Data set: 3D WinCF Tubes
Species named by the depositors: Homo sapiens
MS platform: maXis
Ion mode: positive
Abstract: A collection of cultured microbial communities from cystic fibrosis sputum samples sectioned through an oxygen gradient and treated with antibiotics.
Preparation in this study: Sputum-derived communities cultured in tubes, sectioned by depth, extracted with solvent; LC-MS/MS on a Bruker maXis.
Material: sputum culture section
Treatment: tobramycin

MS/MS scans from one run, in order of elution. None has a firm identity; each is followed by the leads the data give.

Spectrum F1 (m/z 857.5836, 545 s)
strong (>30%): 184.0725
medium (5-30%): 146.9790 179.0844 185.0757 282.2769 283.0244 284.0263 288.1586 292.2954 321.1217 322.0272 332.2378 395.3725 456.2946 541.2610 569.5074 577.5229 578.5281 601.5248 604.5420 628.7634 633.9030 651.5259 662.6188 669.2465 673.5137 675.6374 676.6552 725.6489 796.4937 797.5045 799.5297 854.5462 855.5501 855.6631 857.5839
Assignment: A weak lead: PC 42:8;O, C50H84NO9P, [M+H-H2O]+. What was isolated is the M+1 isotope of that ion.

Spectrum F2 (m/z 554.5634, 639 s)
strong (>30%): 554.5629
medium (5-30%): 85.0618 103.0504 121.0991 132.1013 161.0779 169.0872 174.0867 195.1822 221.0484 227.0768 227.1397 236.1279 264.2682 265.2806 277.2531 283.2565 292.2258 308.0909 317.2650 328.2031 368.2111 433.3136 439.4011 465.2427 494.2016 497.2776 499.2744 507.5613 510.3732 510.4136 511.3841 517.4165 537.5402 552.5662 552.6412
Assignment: Tentative composition C34H72N3O2+. This ion alone may not settle the call.

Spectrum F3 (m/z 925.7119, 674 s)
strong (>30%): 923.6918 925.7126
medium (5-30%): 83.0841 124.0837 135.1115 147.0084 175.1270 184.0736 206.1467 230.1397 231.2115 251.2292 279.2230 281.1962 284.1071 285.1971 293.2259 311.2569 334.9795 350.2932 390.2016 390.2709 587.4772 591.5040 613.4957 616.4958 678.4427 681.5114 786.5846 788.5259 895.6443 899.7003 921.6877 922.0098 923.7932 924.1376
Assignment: Small ions: 135.1115 C5H15N2O2+, 83.0841 C6H11+.

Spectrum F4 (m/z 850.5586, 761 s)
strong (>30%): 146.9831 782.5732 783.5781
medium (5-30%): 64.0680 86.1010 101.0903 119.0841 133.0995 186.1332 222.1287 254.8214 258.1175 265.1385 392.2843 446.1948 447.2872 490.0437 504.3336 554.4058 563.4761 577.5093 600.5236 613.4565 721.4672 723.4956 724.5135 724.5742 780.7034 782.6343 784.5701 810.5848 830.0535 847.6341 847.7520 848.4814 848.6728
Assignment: Tentative composition C45H82NNaO10P+. This ion alone may not settle the call.
